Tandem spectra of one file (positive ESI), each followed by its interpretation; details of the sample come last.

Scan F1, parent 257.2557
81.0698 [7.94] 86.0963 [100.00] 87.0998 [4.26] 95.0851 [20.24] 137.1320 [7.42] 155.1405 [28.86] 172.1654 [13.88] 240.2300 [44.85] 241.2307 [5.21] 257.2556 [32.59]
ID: Mass differences fit NH3 to 240.2300. RT 5.1 min.

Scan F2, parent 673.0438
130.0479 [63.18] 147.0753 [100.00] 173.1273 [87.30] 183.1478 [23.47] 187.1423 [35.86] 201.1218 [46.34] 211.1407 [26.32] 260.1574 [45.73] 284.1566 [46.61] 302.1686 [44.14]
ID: Unassigned. RT 5.1 min.

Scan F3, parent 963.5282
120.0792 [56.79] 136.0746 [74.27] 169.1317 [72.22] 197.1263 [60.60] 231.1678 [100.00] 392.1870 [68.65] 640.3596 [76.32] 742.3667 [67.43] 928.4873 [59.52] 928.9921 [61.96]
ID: Mass differences fit H2O + NH3 to 928.4873. RT 5.1 min.

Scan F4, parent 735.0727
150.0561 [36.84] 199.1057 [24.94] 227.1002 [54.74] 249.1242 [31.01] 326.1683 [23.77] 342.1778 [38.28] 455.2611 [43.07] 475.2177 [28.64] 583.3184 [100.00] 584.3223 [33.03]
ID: Not annotated. RT 5.2 min.

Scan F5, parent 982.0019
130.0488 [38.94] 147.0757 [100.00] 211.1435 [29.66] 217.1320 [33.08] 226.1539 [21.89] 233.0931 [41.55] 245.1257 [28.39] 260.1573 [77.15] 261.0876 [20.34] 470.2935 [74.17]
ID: Fragments with one fitting formula: 147.0757 C5H11N2O3+, 130.0488 C5H8NO3+. RT 5.2 min.

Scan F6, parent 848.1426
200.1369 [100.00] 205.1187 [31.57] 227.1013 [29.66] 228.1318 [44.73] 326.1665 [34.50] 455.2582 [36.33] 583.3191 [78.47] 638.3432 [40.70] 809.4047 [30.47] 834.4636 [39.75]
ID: No confident match or formula. RT 5.2 min.

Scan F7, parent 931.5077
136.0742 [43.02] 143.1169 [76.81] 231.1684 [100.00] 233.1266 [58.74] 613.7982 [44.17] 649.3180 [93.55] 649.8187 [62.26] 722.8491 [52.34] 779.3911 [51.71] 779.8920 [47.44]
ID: Unknown. RT 5.3 min.

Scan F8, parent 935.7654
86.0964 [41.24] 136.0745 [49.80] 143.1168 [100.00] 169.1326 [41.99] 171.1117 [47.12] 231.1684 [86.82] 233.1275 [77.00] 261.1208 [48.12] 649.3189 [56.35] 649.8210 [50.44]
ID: Fragments with one fitting formula: 86.0964 C5H12N+. Possible markers: 86.0964 (leucine or isoleucine immonium). RT 5.3 min.

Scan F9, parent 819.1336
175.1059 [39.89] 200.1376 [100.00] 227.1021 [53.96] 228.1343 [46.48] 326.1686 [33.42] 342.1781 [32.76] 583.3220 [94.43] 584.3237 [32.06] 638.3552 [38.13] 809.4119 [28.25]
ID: Not annotated. RT 5.3 min.

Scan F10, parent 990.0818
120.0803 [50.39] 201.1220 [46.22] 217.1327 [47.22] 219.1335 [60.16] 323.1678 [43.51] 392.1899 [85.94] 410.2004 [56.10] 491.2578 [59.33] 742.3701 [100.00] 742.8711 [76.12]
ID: Fragments with one fitting formula: 120.0803 C8H10N+. Possible markers: 120.0803 (phenylalanine immonium). RT 5.4 min.

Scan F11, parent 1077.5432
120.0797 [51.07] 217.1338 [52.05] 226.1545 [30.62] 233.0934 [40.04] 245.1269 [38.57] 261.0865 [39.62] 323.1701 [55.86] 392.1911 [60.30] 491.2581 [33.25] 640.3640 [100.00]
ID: Fragments with one fitting formula: 120.0797 C8H10N+. Possible markers: 120.0797 (phenylalanine immonium). RT 5.4 min.

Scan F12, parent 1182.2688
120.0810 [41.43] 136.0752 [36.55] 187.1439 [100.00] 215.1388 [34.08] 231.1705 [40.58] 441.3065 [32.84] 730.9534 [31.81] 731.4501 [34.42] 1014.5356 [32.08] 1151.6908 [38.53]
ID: Fragments with one fitting formula: 120.0810 C8H10N+. Possible markers: 120.0810 (phenylalanine immonium). RT 5.6 min.

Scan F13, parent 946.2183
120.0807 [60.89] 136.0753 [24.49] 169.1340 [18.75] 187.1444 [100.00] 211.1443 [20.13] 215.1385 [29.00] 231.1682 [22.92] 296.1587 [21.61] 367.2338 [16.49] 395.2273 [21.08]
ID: Fragments with one fitting formula: 169.1340 C9H17N2O+, 120.0807 C8H10N+. Possible markers: 120.0807 (phenylalanine immonium). RT 5.6 min.

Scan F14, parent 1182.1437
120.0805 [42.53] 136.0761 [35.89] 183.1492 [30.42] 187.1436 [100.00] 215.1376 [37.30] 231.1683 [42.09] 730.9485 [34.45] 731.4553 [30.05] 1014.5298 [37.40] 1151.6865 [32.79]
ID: Fragments with one fitting formula: 136.0761 C8H10NO+, 120.0805 C8H10N+. Possible markers: 136.0761 (tyrosine immonium), 120.0805 (phenylalanine immonium). RT 5.6 min.

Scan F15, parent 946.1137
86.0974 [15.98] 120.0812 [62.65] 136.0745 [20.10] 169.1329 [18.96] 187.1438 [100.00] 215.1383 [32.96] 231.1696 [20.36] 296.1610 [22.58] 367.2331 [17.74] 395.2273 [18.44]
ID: Fragments with one fitting formula: 120.0812 C8H10N+. Possible markers: 120.0812 (phenylalanine immonium). RT 5.7 min.

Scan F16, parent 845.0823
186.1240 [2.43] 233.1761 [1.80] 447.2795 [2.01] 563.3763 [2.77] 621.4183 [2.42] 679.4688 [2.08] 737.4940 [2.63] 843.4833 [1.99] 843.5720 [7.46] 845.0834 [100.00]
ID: Unknown. RT 10.5 min.

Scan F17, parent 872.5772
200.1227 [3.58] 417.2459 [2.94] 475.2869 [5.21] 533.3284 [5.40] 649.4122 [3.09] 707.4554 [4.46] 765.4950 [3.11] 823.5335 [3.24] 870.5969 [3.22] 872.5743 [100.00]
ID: No annotation. RT 10.9 min.

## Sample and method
Source given for the study: food fermentation metagenome
MS platform: maXis
Study design: Untargeted metabolomics of a wide range of commercial cheeses from the Global FoodOmics project, extracted with ethanol. The design compares cheese types and styles, with blanks and standards as controls.
Preparation in this study: Standard ethanol extraction; C18 reversed-phase UHPLC on a Bruker maXis Impact, positive polarity LC-MS/MS.
Material: bloomy cheese
Method: C18 RP-UHPLC, positive, maXis Impact
Food category: Cheese_cow_soft_bloomy
Extract: ethanol
Study: GFOP - Food - Plate7 cheese
